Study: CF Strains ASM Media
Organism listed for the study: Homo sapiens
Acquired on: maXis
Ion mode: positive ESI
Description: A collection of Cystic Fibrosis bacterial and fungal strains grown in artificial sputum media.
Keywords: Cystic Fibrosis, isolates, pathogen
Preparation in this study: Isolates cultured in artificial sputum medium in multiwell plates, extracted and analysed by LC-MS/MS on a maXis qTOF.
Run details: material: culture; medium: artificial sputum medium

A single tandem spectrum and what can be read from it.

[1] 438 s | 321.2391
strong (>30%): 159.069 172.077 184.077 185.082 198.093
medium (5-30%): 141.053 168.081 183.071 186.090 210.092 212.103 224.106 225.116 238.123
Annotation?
Unassigned.
